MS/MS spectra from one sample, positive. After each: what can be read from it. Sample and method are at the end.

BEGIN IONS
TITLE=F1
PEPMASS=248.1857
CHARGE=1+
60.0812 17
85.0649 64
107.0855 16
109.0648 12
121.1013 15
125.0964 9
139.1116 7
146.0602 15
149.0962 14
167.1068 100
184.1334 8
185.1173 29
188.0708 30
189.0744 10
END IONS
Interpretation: Likely formula C12H22O4 ([M+NH4]+, ion C12H26NO4+). It comes off at 1.3 min.
Peak assignments: 85.0649 C5H9O+ | 107.0855 C8H11+ | 109.0648 C7H9O+ | 125.0964 C8H13O+ | 139.1116 C9H15O+ | 149.0962 C10H13O+ (C2H13NO3 lost) | 167.1068 C10H15O2+ (C2H11NO2 lost) | 184.1334 C10H18NO2+ (C2H8O2 lost) | 185.1173 C10H17O3+ (C2H9NO lost)

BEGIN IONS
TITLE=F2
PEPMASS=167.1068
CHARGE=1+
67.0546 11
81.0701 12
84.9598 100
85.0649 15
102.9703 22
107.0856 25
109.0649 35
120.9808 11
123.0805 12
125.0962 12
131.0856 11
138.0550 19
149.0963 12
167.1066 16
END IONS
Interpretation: Likely formula C10H14O2 ([M+H]+, ion C10H15O2+). It comes off at 1.3 min.

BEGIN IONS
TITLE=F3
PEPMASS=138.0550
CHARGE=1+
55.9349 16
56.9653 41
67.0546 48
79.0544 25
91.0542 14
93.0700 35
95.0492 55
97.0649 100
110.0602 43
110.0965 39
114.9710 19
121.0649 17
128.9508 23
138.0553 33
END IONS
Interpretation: Composition C7H8NO2+; not identified further. Much of the strong signal is not assigned to this ion. It comes off at 1.3 min.

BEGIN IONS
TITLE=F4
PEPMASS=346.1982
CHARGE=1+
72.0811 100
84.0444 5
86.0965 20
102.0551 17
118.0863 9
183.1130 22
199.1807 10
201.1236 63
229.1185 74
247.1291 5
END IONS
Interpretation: Likely formula C15H27N3O6 ([M+H]+, ion C15H28N3O6+). It comes off at 1.3 min.
Peak assignments: 72.0811 C4H10N+ | 84.0444 C4H6NO+ | 86.0965 C5H12N+ | 102.0551 C4H8NO2+ | 118.0863 C5H12NO2+ | 183.1130 C9H15N2O2+ | 199.1807 C11H23N2O+ | 201.1236 C9H17N2O3+ | 229.1185 C10H17N2O4+ | 247.1291 C10H19N2O5+ (C5H9NO lost)
Ranked candidates for C15H27N3O6 [M+H]+: Val-Glu-Val, CC(C)C(N)C(=O)NC(CCC(=O)O)C(=O)NC(C(=O)O)C(C)C: 28% | Glu-Val-Val, CC(C)C(NC(=O)C(NC(=O)C(N)CCC(=O)O)C(C)C)C(=O)O: 10% | none of these: 62%

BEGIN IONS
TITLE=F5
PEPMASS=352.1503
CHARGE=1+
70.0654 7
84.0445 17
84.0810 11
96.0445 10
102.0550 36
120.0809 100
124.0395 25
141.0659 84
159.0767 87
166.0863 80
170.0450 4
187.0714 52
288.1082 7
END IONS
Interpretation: [M+H]+ of C16H21N3O6; a weak lead is Gly-Glu-Phe, NCC(=O)NC(CCC(=O)O)C(=O)NC(Cc1ccccc1)C(=O)O or something close to it. Class: Carboxylic acids and derivatives. It comes off at 1.4 min.
Peak assignments: 70.0654 C4H8N+ | 84.0445 C4H6NO+ | 84.0810 C5H10N+ | 96.0445 C5H6NO+ | 102.0550 C4H8NO2+ | 120.0809 C8H10N+ | 124.0395 C6H6NO2+ | 141.0659 C6H9N2O2+ | 159.0767 C6H11N2O3+ | 166.0863 C9H12NO2+ | 170.0450 C7H8NO4+ | 187.0714 C7H11N2O4+
Ranked candidates for C16H21N3O6 [M+H]+: Gly-Glu-Phe, NCC(=O)NC(CCC(=O)O)C(=O)NC(Cc1ccccc1)C(=O)O: 68% | Glu-Gly-Phe, NC(CCC(=O)O)C(=O)NCC(=O)NC(Cc1ccccc1)C(=O)O: 4% | none of these: 28%

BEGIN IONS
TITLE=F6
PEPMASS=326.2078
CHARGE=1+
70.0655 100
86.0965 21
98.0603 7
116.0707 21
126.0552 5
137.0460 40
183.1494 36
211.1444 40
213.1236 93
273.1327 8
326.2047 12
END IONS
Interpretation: [M+H]+ of C16H27N3O4; a weak lead is Ile-Pro-Pro, CCC(C)C(N)C(=O)N1CCCC1C(=O)N1CCCC1C(=O)O or something close to it. Class: Polypeptides. It comes off at 1.4 min.
Peak assignments: 70.0655 C4H8N+ | 86.0965 C5H12N+ | 98.0603 C5H8NO+ | 116.0707 C5H10NO2+ | 126.0552 C6H8NO2+ | 183.1494 C10H19N2O+ | 211.1444 C11H19N2O2+ | 213.1236 C10H17N2O3+ | 326.2047 C16H28N3O4+ (precursor)
Ranked candidates for C16H27N3O4 [M+H]+: Ile-Pro-Pro, CCC(C)C(N)C(=O)N1CCCC1C(=O)N1CCCC1C(=O)O: 55% | Leu-Pro-Pro, CC(C)CC(N)C(=O)N1CCCC1C(=O)N1CCCC1C(=O)O: 13% | none of these: 32%

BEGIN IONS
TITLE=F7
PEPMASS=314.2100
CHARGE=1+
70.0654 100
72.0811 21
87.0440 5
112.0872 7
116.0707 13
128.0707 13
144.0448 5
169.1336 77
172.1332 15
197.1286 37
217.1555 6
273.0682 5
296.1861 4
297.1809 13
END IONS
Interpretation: Fragments with one fitting formula: 172.1332 C9H18NO2+, 128.0707 C6H10NO2+, 116.0707 C5H10NO2+, 72.0811 C4H10N+, 70.0654 C4H8N+. Possible markers: 70.0654 (proline immonium). No formula scored well. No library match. It comes off at 1.4 min.

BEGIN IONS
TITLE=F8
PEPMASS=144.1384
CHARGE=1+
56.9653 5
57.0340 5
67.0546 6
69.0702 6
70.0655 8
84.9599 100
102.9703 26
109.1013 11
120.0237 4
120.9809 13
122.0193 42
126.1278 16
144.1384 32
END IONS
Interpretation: Likely formula C8H17NO ([M+H]+, ion C8H18NO+). Much of the strong signal is not assigned to this ion. It comes off at 1.4 min.

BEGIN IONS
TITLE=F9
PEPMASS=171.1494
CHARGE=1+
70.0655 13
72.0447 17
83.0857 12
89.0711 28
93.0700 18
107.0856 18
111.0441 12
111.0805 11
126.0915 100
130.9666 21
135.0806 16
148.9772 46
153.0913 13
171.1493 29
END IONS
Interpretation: Composition C9H19N2O+; not identified further. A better scan would help confirm this. It comes off at 1.4 min.
Peak assignments: 70.0655 C4H8N+ | 72.0447 C3H6NO+ (C6H13N lost) | 83.0857 C6H11+ (C3H8N2O lost) | 89.0711 C3H9N2O+ (C6H10 lost) | 93.0700 C7H9+ (C2H10N2O lost) | 107.0856 C8H11+ (CH8N2O lost) | 111.0805 C7H11O+ (C2H8N2 lost) | 126.0915 C7H12NO+ (C2H7N lost) | 171.1493 C9H19N2O+ (precursor)
Ranked candidates for C9H18N2O [M+H]+: 3-Cyclohexyl-1,1-dimethylurea, CN(C)C(=O)NC1CCCCC1: 31% | none of these: 69%

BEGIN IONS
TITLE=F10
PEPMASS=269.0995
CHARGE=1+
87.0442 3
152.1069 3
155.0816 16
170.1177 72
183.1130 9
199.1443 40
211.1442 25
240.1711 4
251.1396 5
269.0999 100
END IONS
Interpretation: Best ion formula, uncertain: C11H18NaO6+. This ion alone may not settle the call. It comes off at 1.4 min.

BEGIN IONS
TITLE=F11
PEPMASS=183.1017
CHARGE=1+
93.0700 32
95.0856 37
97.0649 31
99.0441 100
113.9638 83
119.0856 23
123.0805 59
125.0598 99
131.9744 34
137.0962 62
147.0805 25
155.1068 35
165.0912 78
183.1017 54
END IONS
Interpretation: Likely formula C10H14O3 ([M+H]+, ion C10H15O3+). It comes off at 1.4 min.
Peak assignments: 93.0700 C7H9+ (C3H6O3 lost) | 95.0856 C7H11+ (C3H4O3 lost) | 97.0649 C6H9O+ (C4H6O2 lost) | 99.0441 C5H7O2+ (C5H8O lost) | 119.0856 C9H11+ (CH2O2 + H2O lost) | 123.0805 C8H11O+ (C2H4O2 lost) | 125.0598 C7H9O2+ (C3H6O lost) | 137.0962 C9H13O+ (CH2O2 lost) | 147.0805 C10H11O+ (2 H2O lost) | 155.1068 C9H15O2+ (CO lost) | 165.0912 C10H13O2+ (H2O lost) | 183.1017 C10H15O3+ (precursor)

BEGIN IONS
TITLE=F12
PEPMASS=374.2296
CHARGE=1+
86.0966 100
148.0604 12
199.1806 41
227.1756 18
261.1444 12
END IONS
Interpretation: [M+H]+ of C17H31N3O6; a weak lead is Ile-Ile-Glu, CCC(C)C(N)C(=O)NC(C(=O)NC(CCC(=O)O)C(=O)O)C(C)CC or something close to it. It comes off at 1.4 min.
Peak assignments: 86.0966 C5H12N+ | 148.0604 C5H10NO4+ | 199.1806 C11H23N2O+ | 227.1756 C12H23N2O2+ | 261.1444 C11H21N2O5+
Ranked candidates for C17H31N3O6 [M+H]+: Ile-Ile-Glu, CCC(C)C(N)C(=O)NC(C(=O)NC(CCC(=O)O)C(=O)O)C(C)CC: 16% | Leu-Leu-Glu, CC(C)CC(N)C(=O)NC(CC(C)C)C(=O)NC(CCC(=O)O)C(=O)O: 10% | Ile-Leu-Glu, CCC(C)C(N)C(=O)NC(CC(C)C)C(=O)NC(CCC(=O)O)C(=O)O: 7% | Leu-Ile-Glu, CCC(C)C(NC(=O)C(N)CC(C)C)C(=O)NC(CCC(=O)O)C(=O)O: 5% | none of these: 62%

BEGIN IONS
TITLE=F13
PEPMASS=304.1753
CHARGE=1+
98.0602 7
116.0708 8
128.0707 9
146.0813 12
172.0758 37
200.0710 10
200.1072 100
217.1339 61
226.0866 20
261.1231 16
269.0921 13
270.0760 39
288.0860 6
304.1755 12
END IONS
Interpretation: Likely formula C14H25NO6 ([M+H]+, ion C14H26NO6+). A better scan would help confirm this. It comes off at 1.4 min.
Peak assignments: 98.0602 C5H8NO+ | 116.0708 C5H10NO2+ | 128.0707 C6H10NO2+ | 146.0813 C6H12NO3+ | 172.0758 C11H10NO+ | 200.1072 C13H14NO+ | 304.1755 C14H26NO6+ (precursor)
Ranked candidates for C14H25NO6 [M+H]+: O=C(O)CC1(CNCC2(O)OCC(O)C2O)CCCCC1 (in silico): 13% | CC(C)CC1CC(=O)N(CC2(O)OCC(O)C(O)C2O)C1: 3% | none of these: 84%

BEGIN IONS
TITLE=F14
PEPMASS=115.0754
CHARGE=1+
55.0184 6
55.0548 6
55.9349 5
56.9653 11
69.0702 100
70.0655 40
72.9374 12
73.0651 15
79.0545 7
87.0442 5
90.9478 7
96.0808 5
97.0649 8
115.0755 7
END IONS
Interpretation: Mass differences fit C2H2O to 73.0651, CH2O2 to 69.0702. Fragments with one fitting formula: 97.0649 C6H9O+, 87.0442 C4H7O2+, 73.0651 C4H9O+, 70.0655 C4H8N+, 69.0702 C5H9+, 55.0548 C4H7+, 55.0184 C3H3O+. Possible markers: 70.0655 (proline immonium). No formula scored well. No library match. It comes off at 1.5 min.

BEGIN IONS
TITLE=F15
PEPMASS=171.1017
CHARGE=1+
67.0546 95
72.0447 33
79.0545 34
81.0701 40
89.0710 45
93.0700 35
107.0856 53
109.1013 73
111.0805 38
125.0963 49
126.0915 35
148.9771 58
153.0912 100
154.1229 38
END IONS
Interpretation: Likely formula C9H14O3 ([M+H]+, ion C9H15O3+). It comes off at 1.5 min.
Peak assignments: 67.0546 C5H7+ | 79.0545 C6H7+ (C3H8O3 lost) | 81.0701 C6H9+ (C3H6O3 lost) | 93.0700 C7H9+ (C2H6O3 lost) | 107.0856 C8H11+ (CH2O2 + H2O lost) | 109.1013 C8H13+ (CH2O3 lost) | 111.0805 C7H11O+ (C2H4O2 lost) | 125.0963 C8H13O+ (CH2O2 lost) | 153.0912 C9H13O2+ (H2O lost)

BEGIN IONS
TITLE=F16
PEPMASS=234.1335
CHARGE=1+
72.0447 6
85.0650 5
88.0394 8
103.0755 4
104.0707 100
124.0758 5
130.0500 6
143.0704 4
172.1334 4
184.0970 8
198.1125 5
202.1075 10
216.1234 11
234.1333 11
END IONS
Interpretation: [M+H]+ of C10H19NO5; best candidate, uncertain: Methyl pantothenate, COC(=O)CCNC(=O)C(O)C(C)(C)CO. Class: Carboxylic acids and derivatives. It comes off at 1.5 min.
Peak assignments: 72.0447 C3H6NO+ | 85.0650 C5H9O+ | 88.0394 C3H6NO2+ | 103.0755 C5H11O2+ | 104.0707 C4H10NO2+ | 124.0758 C7H10NO+ | 130.0500 C5H8NO3+ | 143.0704 C7H11O3+ (C3H9NO2 lost) | 172.1334 C9H18NO2+ (CH2O3 lost) | 184.0970 C9H14NO3+ (CH6O2 lost) | 198.1125 C10H16NO3+ (2 H2O lost) | 202.1075 C9H16NO4+ (CH4O lost) | 216.1234 C10H18NO4+ (H2O lost) | 234.1333 C10H20NO5+ (precursor)
Ranked candidates for C10H19NO5 [M+H]+: Methyl pantothenate, COC(=O)CCNC(=O)C(O)C(C)(C)CO: 65% | none of these: 35%

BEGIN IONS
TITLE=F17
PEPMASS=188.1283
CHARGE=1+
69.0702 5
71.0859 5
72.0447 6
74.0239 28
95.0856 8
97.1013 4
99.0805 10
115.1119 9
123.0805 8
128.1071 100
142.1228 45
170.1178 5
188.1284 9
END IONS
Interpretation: [M+H]+ of C9H17NO3; best candidate, uncertain: 2-amino-4-oxononanoic acid, CCCCCC(=O)CC(N)C(=O)O. It comes off at 1.5 min.
Peak assignments: 69.0702 C5H9+ | 71.0859 C5H11+ | 72.0447 C3H6NO+ | 74.0239 C2H4NO2+ | 95.0856 C7H11+ (C2H7NO3 lost) | 97.1013 C7H13+ (C2H5NO3 lost) | 99.0805 C6H11O+ (C3H7NO2 lost) | 115.1119 C7H15O+ (C2H3NO2 lost) | 123.0805 C8H11O+ (CH7NO2 lost) | 128.1071 C7H14NO+ (C2H4O2 lost) | 142.1228 C8H16NO+ (CH2O2 lost) | 170.1178 C9H16NO2+ (H2O lost) | 188.1284 C9H18NO3+ (precursor)
Ranked candidates for C9H17NO3 [M+H]+: 2-amino-4-oxononanoic acid, CCCCCC(=O)CC(N)C(=O)O: 52% | none of these: 48%

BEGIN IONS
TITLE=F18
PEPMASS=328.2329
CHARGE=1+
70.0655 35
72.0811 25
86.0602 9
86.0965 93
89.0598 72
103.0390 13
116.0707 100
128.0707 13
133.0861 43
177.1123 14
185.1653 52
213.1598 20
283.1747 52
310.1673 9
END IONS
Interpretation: Best ion formula, uncertain: C14H34NO7+. Class: Organooxygen compounds. A better scan would help confirm this. It comes off at 1.5 min.
Peak assignments: 89.0598 C4H9O2+ | 103.0390 C4H7O3+ | 133.0861 C6H13O3+ | 177.1123 C8H17O4+ | 283.1747 C12H27O7+ (C2H7N lost)

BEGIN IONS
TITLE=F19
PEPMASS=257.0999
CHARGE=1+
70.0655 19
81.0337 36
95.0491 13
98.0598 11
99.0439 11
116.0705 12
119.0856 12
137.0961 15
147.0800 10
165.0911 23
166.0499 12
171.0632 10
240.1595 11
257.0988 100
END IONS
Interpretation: Fragments with one fitting formula: 119.0856 C9H11+, 116.0705 C5H10NO2+, 95.0491 C6H7O+, 81.0337 C5H5O+, 70.0655 C4H8N+. Possible markers: 70.0655 (proline immonium). No formula scored well. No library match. It comes off at 1.5 min.

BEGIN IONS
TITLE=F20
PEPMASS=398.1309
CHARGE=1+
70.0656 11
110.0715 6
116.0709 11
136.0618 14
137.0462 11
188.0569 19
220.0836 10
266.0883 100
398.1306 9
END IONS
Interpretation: Mass differences fit C5H8O4 to 266.0883. Fragments with one fitting formula: 136.0618 C5H6N5+, 116.0709 C5H10NO2+, 70.0656 C4H8N+. Ranked ion formulas (unconfirmed): C15H20N5O8+ 0.32. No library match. It comes off at 1.5 min.

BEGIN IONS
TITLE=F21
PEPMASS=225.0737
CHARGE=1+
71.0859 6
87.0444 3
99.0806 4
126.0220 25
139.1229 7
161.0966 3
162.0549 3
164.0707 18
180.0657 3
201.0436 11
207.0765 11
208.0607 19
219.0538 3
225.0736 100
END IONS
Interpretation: Best ion formula, uncertain: C9H14NaO5+. A better scan would help confirm this. It comes off at 1.5 min.

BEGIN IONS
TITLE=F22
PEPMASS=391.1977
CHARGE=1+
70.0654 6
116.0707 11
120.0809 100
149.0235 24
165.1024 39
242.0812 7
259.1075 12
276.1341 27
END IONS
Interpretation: [M+H]+ of C19H26N4O5; a weak lead is Phe-Gln-Pro, NC(=O)CCC(NC(=O)C(N)Cc1ccccc1)C(=O)N1CCCC1C(=O)O or something close to it. Class: Carboxylic acids and derivatives. It comes off at 1.6 min.
Peak assignments: 70.0654 C4H8N+ | 116.0707 C5H10NO2+ | 120.0809 C8H10N+ | 149.0235 C8H5O3+ | 165.1024 C9H13N2O+ | 242.0812 C14H12NO3+ | 259.1075 C14H15N2O3+ | 276.1341 C14H18N3O3+
Ranked candidates for C19H26N4O5 [M+H]+: Phe-Gln-Pro, NC(=O)CCC(NC(=O)C(N)Cc1ccccc1)C(=O)N1CCCC1C(=O)O: 67% | none of these: 33%

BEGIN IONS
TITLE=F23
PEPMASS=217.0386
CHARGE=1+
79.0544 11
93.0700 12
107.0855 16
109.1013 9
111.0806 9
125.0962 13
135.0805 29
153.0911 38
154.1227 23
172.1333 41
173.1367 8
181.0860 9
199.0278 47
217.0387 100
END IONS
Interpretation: Mass differences fit H2O to 199.0278. Fragments with one fitting formula: 79.0544 C6H7+. No formula scored well. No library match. It comes off at 1.6 min.

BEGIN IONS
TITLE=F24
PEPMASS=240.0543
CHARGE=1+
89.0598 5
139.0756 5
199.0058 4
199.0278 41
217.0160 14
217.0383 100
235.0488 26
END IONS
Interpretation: Reads as metal adduct ion. It comes off at 1.6 min.

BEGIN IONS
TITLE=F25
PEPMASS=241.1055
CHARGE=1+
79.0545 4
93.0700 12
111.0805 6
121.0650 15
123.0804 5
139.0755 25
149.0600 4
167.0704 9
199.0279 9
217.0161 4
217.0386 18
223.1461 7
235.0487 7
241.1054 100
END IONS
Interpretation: Fragments with one fitting formula: 123.0804 C8H11O+, 121.0650 C8H9O+, 111.0805 C7H11O+, 93.0700 C7H9+, 79.0545 C6H7+. No formula scored well. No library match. It comes off at 1.6 min.

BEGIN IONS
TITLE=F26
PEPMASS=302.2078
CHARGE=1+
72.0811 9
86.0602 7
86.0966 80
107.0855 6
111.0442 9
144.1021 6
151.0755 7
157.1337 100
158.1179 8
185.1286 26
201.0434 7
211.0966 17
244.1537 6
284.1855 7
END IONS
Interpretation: [M+H]+ of C14H27N3O4; a weak lead is Ala-Ile-Val, CCC(C)C(NC(=O)C(C)N)C(=O)NC(C(=O)O)C(C)C or something close to it. It comes off at 1.6 min.
Peak assignments: 72.0811 C4H10N+ | 86.0602 C4H8NO+ | 86.0966 C5H12N+ | 107.0855 C8H11+ | 111.0442 C6H7O2+ | 144.1021 C7H14NO2+ | 151.0755 C9H11O2+ | 157.1337 C8H17N2O+ | 158.1179 C8H16NO2+ | 185.1286 C9H17N2O2+ | 244.1537 C12H22NO4+ (C2H6N2 lost)
Ranked candidates for C14H27N3O4 [M+H]+: Ala-Ile-Val, CCC(C)C(NC(=O)C(C)N)C(=O)NC(C(=O)O)C(C)C: 53% | Ala-Leu-Val, CC(C)CC(NC(=O)C(C)N)C(=O)NC(C(=O)O)C(C)C: 6% | none of these: 41%

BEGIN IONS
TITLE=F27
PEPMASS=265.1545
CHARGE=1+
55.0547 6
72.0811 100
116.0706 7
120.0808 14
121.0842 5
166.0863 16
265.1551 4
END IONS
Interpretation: [M+H]+ of C14H20N2O3; probably Valylphenylalanine, CC(C)C(N)C(=O)NC(Cc1ccccc1)C(=O)O or a near isomer. Class: Carboxylic acids and derivatives. It comes off at 1.6 min.
Peak assignments: 55.0547 C4H7+ | 72.0811 C4H10N+ | 116.0706 C5H10NO2+ | 120.0808 C8H10N+ | 166.0863 C9H12NO2+ (C5H9NO lost) | 265.1551 C14H21N2O3+ (precursor)
Ranked candidates for C14H20N2O3 [M+H]+: Valylphenylalanine, CC(C)C(N)C(=O)NC(Cc1ccccc1)C(=O)O: 76% | none of these: 24%

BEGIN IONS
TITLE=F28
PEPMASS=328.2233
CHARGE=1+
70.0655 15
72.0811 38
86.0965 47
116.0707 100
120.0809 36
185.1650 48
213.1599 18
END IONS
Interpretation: [M+H]+ of C16H29N3O4; a weak lead is Leu-Val-Pro, CC(C)CC(N)C(=O)NC(C(=O)N1CCCC1C(=O)O)C(C)C or something close to it. Class: Carboxylic acids and derivatives. It comes off at 1.6 min.
Peak assignments: 70.0655 C4H8N+ | 72.0811 C4H10N+ | 86.0965 C5H12N+ | 116.0707 C5H10NO2+ | 120.0809 C8H10N+ | 185.1650 C10H21N2O+ | 213.1599 C11H21N2O2+
Ranked candidates for C16H29N3O4 [M+H]+: Ile-Val-Pro, CCC(C)C(N)C(=O)NC(C(=O)N1CCCC1C(=O)O)C(C)C: 10% | Val-Ile-Pro, CCC(C)C(NC(=O)C(N)C(C)C)C(=O)N1CCCC1C(=O)O: 8% | Leu-Val-Pro, CC(C)CC(N)C(=O)NC(C(=O)N1CCCC1C(=O)O)C(C)C: 6% | Val-Leu-Pro, CC(C)CC(NC(=O)C(N)C(C)C)C(=O)N1CCCC1C(=O)O: 4% | none of these: 72%

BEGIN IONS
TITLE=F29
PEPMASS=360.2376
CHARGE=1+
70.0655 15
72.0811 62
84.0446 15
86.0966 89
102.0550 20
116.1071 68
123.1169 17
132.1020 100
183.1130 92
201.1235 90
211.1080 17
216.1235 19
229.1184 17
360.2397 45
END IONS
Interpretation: Likely formula C18H33NO6 ([M+H]+, ion C18H34NO6+). A better scan would help confirm this. It comes off at 1.6 min.
Peak assignments: 70.0655 C4H8N+ | 72.0811 C4H10N+ | 84.0446 C4H6NO+ | 86.0966 C5H12N+ | 102.0550 C4H8NO2+ | 116.1071 C6H14NO+ | 123.1169 C9H15+ | 132.1020 C6H14NO2+ | 216.1235 C10H18NO4+ | 360.2397 C18H34NO6+ (precursor)

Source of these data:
Source given for the study: environmental samples
Instrument: Q Exactive
Preparation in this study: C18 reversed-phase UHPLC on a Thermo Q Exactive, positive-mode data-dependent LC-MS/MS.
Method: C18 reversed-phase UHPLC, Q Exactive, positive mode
Dataset: EMP 500 Metabolomics
Keywords: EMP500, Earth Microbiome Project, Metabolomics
